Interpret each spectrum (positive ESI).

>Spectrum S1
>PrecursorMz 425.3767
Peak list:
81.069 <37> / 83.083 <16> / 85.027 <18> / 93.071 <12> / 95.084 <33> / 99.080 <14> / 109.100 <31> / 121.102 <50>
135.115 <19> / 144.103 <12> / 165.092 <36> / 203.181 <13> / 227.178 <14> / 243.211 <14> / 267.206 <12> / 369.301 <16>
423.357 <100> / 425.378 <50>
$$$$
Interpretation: Tentative composition C30H49O+. This scan alone may not settle the call. Some main peaks are unassigned, so the spectrum may be mixed. RT 8.2 min.

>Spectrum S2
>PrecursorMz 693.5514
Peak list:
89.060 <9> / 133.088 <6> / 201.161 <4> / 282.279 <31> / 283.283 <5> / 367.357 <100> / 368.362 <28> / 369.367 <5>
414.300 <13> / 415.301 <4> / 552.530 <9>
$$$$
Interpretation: Tentatively CCCCCCCCCCCCCCCCCCCCCC(=O)OCCOCCOCCOCCOCCOCCOCCOCCO or a related isomer (C38H76O10, [M+H]+). This scan alone may not settle the call. Confidence 0.61. RT 8.2 min.
Chance of each structure for C38H76O10 [M+H]+: 0.61 CCCCCCCCCCCCCCCCCCCCCC(=O)OCCOCCOCCOCCOCCOCCOCCOCCO; 0.39 something else

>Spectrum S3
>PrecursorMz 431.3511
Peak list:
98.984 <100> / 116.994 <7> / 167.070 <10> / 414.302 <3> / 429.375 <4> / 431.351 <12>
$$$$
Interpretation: Tentative composition C28H47O3+. This scan alone may not settle the call. Some main peaks are unassigned, so the spectrum may be mixed. RT 8.3 min.

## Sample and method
Sample origin: Homo sapiens
Mass spectrometer: maXis
Sample: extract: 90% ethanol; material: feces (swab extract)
Data set: AMG 500 09202016
